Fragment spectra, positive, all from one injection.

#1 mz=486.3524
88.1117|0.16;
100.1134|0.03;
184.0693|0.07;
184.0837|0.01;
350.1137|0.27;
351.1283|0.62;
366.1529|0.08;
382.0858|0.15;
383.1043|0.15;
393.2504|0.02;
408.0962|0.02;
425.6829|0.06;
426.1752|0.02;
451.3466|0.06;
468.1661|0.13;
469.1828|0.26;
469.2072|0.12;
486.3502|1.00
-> Low-mass fragments fit 100.1134 C6H14N+, 88.1117 C5H14N+. Retention time: 58 s.

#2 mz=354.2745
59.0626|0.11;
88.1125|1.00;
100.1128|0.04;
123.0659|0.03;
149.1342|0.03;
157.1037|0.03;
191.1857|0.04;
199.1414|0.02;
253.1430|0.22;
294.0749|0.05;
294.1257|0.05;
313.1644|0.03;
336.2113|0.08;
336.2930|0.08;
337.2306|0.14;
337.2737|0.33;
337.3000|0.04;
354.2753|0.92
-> Low-mass fragments fit 88.1125 C5H14N+. Candidate ion formulas, none certain: C19H36N3O3+ (score 0.09, explains 43%). Retention time: 65 s.

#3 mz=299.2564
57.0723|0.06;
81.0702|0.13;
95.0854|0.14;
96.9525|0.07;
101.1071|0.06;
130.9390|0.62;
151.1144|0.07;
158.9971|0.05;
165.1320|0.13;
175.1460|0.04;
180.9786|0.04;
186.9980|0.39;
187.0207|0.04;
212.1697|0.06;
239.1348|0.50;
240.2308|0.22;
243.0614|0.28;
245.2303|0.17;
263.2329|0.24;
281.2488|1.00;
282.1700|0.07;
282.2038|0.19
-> Ion formula C18H35O3+; adduct and structure open. This scan alone may not settle the call. Retention time: 55 s.

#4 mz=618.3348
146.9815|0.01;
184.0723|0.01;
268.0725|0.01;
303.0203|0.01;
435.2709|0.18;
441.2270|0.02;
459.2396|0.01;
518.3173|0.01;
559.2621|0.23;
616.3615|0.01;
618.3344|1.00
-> Tentatively the lipid PC 20:1;O2 (C28H54NO10P, [M+Na]+). Retention time: 61 s.
Peak formulas, by exact mass: 146.9815 = C2H5NaO4P+; 441.2270 = C19H38O9P+; 559.2621 = C25H45NaO10P+ (loss of C3H9N); 618.3344 = precursor

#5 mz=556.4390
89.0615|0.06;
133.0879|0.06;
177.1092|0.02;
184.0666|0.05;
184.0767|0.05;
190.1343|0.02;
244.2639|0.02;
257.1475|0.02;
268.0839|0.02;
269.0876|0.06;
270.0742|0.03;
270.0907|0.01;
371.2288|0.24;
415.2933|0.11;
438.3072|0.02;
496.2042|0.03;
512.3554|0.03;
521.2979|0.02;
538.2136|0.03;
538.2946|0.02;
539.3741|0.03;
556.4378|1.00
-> Tentative composition C28H62NO9+. Retention time: 66 s.

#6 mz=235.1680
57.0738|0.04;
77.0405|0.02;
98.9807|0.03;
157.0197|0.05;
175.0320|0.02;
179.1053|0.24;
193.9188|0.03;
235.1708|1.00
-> Ion C15H23O2+, likely [M+H]+ of C15H22O2; structure open. Retention time: 60 s.
Peak formulas, by exact mass: 179.1053 = C11H15O2+ (loss of C4H8); 235.1708 = precursor
Candidates for C15H22O2 [M+H]+, with the chance of each: 15% CCc1ccc(C(=O)OC(CC)C(C)C)cc1; 85% none of these

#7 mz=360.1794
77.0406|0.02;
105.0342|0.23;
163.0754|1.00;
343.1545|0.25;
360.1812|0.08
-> Tentatively Di(propylene glycol) dibenzoate, CC(COCC(C)OC(=O)c1ccccc1)OC(=O)c1ccccc1 or a related isomer (C20H22O5, [M+NH4]+). Retention time: 55 s.
Peak formulas, by exact mass: 105.0342 = C7H5O+; 163.0754 = C10H11O2+; 343.1545 = C20H23O5+ (loss of NH3); 360.1812 = precursor
Candidates for C20H22O5 [M+NH4]+, with the chance of each: 40% Di(propylene glycol) dibenzoate, CC(COCC(C)OC(=O)c1ccccc1)OC(=O)c1ccccc1; 8% 3-(3-benzoyloxypropoxy)propyl benzoate, O=C(OCCCOCCCOC(=O)c1ccccc1)c1ccccc1; 4% 2-(2-benzoyloxypropoxy)propyl benzoate, CC(COC(=O)c1ccccc1)OCC(C)OC(=O)c1ccccc1; 3% 2-(1-benzoyloxypropan-2-yloxy)propyl benzoate, CC(COC(=O)c1ccccc1)OC(C)COC(=O)c1ccccc1; 45% none of these

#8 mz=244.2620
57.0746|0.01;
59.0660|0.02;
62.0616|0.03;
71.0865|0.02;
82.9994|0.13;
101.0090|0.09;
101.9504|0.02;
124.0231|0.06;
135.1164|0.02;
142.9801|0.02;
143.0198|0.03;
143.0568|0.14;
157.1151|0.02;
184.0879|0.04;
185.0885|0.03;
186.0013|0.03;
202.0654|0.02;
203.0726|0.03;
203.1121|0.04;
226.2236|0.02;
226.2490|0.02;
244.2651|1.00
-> Tentative composition C15H34NO+. Retention time: 62 s.

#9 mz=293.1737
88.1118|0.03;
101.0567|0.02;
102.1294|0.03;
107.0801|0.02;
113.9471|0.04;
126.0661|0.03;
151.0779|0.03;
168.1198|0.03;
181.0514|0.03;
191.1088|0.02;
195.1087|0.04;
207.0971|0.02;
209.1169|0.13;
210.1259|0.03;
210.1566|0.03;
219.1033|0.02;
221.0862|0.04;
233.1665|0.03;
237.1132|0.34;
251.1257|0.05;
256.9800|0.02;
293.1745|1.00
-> Ion C17H25O4+, likely [M+H]+ of C17H24O4; structure open. Retention time: 60 s.
Peak formulas, by exact mass: 209.1169 = C12H17O3+ (loss of C5H8O); 219.1033 = C13H15O3+ (loss of C4H10O); 237.1132 = C13H17O4+ (loss of C4H8); 293.1745 = precursor

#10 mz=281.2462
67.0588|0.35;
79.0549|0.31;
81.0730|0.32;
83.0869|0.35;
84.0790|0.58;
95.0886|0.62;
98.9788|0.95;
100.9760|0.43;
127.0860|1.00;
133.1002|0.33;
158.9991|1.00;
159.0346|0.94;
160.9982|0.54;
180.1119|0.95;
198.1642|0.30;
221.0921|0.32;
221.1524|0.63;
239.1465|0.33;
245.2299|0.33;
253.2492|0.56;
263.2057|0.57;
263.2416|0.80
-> Low-mass fragments fit 79.0549 C6H7+. Retention time: 55 s.

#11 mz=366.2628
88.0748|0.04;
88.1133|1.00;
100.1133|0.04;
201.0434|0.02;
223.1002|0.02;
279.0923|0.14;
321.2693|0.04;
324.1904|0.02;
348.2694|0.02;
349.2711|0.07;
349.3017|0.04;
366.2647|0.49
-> Low-mass fragments fit 88.1133 C5H14N+. Candidate ion formulas, none certain: C21H36NO4+ (score 0.44, explains 44%). Retention time: 68 s.

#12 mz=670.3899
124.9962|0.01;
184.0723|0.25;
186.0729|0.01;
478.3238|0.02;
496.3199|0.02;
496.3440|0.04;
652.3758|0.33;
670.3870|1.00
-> Candidate ion formulas, none certain: C33H56N3O11+ (score 0.16, explains 100%). Retention time: 54 s.

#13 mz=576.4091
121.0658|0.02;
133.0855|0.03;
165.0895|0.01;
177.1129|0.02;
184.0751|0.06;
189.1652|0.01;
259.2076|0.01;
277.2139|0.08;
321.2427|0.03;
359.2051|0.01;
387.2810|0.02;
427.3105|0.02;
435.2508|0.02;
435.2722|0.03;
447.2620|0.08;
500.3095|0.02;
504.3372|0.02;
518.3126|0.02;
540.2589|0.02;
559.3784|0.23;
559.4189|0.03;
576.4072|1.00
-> Ion formula C30H58NO9+; adduct and structure open. This scan alone may not settle the call. Retention time: 63 s.

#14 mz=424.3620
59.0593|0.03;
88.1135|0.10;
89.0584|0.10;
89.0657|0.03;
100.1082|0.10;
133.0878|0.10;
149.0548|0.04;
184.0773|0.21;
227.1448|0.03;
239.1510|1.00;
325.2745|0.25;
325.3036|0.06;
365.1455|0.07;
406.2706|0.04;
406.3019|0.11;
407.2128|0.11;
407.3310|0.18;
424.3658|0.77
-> Tentative composition C22H50NO6+. This scan alone may not settle the call. Retention time: 58 s.

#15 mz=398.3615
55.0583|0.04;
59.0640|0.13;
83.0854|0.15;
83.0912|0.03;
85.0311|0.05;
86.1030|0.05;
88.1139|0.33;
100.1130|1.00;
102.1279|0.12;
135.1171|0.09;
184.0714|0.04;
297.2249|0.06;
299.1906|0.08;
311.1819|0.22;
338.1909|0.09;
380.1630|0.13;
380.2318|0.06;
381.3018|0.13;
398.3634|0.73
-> Ion formula C24H48NO3+; adduct and structure open. This scan alone may not settle the call. Retention time: 60 s.
Peak formulas, by exact mass: 83.0854 = C6H11+; 100.1130 = C6H14N+; 102.1279 = C6H16N+; 135.1171 = C10H15+; 398.3634 = precursor

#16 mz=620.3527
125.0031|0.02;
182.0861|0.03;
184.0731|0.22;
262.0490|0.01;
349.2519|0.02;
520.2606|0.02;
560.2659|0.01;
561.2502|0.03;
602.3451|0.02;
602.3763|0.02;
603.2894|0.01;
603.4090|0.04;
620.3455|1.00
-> Candidate ion formulas, none certain: C30H55NO10P+ (score 0.36, explains 65%). Retention time: 53 s.

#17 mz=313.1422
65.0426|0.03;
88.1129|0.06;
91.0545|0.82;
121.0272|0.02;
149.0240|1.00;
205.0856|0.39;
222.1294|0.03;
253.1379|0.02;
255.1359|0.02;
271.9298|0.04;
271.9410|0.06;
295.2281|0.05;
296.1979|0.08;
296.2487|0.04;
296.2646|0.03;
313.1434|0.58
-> [M+H]+ of C19H20O4; probably Benzyl butyl phthalate, CCCCOC(=O)c1ccccc1C(=O)OCc1ccccc1 or a near isomer. Likely class: Benzene and substituted derivatives. Retention time: 60 s.
Peak formulas, by exact mass: 91.0545 = C7H7+; 149.0240 = C8H5O3+; 205.0856 = C12H13O3+; 313.1434 = precursor
Candidates for C19H20O4 [M+H]+, with the chance of each: 44% Benzyl butyl phthalate, CCCCOC(=O)c1ccccc1C(=O)OCc1ccccc1; 56% none of these

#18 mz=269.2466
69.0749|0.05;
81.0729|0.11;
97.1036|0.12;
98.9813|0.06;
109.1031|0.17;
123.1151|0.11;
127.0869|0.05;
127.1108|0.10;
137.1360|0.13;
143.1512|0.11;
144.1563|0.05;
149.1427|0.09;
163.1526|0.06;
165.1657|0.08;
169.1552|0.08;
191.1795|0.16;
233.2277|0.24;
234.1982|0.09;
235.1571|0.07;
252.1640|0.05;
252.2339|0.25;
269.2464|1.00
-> Tentative composition C17H33O2+. Retention time: 62 s.

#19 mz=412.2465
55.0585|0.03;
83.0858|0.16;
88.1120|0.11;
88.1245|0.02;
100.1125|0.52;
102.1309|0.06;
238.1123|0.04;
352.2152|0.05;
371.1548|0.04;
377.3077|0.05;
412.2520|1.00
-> Low-mass fragments fit 100.1125 C6H14N+, 88.1120 C5H14N+, 83.0858 C6H11+. Retention time: 61 s.

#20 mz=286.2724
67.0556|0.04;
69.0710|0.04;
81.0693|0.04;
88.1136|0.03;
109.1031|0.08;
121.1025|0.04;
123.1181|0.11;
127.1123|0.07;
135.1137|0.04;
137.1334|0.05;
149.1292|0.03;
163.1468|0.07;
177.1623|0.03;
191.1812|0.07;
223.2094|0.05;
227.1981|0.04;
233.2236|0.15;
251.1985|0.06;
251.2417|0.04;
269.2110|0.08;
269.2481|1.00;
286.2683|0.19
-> Tentative composition C17H36NO2+. Another ion of the same compound would help confirm this. Retention time: 65 s.
Peak formulas, by exact mass: 121.1025 = C9H13+; 123.1181 = C9H15+; 127.1123 = C8H15O+; 137.1334 = C10H17+; 269.2481 = C17H33O2+ (loss of NH3)

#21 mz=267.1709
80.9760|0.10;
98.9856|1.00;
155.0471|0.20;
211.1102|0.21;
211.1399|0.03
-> Ion formula C12H28O4P+; adduct and structure open. This scan alone may not settle the call. Retention time: 65 s.

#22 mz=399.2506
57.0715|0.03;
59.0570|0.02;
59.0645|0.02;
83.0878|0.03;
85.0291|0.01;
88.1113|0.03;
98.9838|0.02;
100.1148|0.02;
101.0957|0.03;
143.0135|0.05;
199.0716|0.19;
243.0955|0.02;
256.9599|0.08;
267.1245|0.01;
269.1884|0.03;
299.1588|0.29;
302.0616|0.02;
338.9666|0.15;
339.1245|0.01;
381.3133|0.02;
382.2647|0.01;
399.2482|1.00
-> Ion formula C18H40O7P+; adduct and structure open. This scan alone may not settle the call. Retention time: 68 s.

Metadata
Organism or sample type: Mus musculus
Material: kidney
Enos background: +/+
Health: control
Genotype: db/m
Title: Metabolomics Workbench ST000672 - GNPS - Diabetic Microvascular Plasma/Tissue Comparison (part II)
